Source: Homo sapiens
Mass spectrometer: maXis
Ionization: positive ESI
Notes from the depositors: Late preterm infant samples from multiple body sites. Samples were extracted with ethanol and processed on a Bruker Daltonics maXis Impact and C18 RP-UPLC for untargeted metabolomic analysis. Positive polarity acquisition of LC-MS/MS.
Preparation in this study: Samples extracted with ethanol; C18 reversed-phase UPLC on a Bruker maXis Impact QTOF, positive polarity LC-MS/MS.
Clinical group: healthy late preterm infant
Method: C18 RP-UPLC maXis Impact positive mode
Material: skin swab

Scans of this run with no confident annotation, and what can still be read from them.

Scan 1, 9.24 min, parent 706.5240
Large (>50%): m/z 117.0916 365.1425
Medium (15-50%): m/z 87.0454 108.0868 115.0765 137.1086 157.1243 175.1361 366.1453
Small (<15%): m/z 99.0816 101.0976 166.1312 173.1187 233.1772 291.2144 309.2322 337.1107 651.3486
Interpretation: Low-mass fragments fit 157.1243 C9H17O2+, 137.1086 C8H13N2+, 87.0454 C4H7O2+.

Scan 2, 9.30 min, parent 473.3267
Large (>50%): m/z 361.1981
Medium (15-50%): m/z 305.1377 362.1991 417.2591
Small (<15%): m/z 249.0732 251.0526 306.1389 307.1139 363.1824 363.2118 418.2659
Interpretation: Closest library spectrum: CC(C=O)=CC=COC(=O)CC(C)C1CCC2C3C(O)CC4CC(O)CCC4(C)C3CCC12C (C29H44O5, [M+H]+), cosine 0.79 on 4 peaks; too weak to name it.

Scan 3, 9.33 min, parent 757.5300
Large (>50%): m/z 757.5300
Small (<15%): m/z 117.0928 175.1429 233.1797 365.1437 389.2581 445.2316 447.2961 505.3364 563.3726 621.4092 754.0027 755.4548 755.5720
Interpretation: Ion formula probably C42H75N2NaO6P+. Another ion of the same compound would help confirm this.
Peak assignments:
- 117.0928 C6H13O2+
- 175.1429 C8H19N2O2+
- 757.5300 precursor

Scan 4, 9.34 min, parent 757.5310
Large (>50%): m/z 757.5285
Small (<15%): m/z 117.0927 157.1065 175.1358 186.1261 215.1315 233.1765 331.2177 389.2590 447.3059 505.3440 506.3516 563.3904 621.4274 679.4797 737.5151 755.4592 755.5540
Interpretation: Ion formula probably C42H75N2NaO6P+. Another ion of the same compound would help confirm this.
Peak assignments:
- 117.0927 C6H13O2+
- 679.4797 C36H69N2NaO6P+ loss of C6H6
- 757.5285 precursor

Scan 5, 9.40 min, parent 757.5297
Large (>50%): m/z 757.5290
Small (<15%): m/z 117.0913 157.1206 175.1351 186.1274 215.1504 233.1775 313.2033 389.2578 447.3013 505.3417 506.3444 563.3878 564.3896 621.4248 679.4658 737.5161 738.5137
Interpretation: Ion formula probably C42H75N2NaO6P+. Another ion of the same compound would help confirm this.
Peak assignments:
- 117.0913 C6H13O2+
- 215.1504 C12H20N2Na+
- 757.5290 precursor

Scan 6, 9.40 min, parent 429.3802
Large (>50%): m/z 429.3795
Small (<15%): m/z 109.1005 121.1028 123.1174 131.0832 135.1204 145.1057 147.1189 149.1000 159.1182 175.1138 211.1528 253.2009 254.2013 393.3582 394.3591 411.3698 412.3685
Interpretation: Losses from the precursor: H2O to 411.3698, 2 H2O to 393.3582. Low-mass fragments fit 121.1028 C9H13+.

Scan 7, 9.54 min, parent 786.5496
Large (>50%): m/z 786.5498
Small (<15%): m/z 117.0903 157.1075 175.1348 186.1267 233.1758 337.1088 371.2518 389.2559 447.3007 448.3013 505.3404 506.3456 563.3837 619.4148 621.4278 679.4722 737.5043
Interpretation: A weak lead: PC O-36:6, C44H78NO7P, [M+Na]+. Another ion of the same compound would help confirm this.
Peak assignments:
- 117.0903 C6H13O2+
- 175.1348 C9H19O3+
- 233.1758 C12H25O4+
- 786.5498 precursor

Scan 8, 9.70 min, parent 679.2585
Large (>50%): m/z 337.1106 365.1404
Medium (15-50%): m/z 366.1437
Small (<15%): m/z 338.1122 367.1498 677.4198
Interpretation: Ranked ion formulas (unconfirmed): C33H43O15+, score 0.33.

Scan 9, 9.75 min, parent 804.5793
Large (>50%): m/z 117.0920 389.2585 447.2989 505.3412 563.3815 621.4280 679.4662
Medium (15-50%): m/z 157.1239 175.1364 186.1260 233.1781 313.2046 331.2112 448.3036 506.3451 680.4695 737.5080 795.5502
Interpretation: No annotation.

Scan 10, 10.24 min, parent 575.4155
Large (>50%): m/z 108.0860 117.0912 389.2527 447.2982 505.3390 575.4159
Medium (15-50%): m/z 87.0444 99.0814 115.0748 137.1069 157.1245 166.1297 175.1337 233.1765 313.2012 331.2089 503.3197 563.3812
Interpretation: Low-mass fragments fit 157.1245 C9H17O2+, 87.0444 C4H7O2+.

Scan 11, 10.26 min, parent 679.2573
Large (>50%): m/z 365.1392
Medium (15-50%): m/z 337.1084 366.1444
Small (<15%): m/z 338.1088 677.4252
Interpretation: Ranked ion formulas (unconfirmed): C33H43O15+, score 0.21; C40H39O10+, score 0.08.

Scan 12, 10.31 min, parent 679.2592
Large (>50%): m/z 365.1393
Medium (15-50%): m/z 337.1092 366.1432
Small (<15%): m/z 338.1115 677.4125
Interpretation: Ranked ion formulas (unconfirmed): C33H43O15+, score 0.35; C31H44NaO15+, score 0.13.

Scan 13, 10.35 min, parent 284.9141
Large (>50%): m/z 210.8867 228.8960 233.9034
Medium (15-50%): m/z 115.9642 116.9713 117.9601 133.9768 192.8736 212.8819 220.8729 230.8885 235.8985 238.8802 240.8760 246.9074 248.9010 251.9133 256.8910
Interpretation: Reads as inorganic or metal-containing ion.

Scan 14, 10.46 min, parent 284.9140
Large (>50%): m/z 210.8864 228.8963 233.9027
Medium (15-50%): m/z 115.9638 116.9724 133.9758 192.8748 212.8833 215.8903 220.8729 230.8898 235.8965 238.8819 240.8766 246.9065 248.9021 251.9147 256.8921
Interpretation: Reads as inorganic or metal-containing ion.

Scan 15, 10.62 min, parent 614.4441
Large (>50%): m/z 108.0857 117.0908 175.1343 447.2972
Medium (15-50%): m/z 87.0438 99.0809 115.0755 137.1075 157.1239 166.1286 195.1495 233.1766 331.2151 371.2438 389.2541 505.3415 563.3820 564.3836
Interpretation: Low-mass fragments fit 87.0438 C4H7O2+.
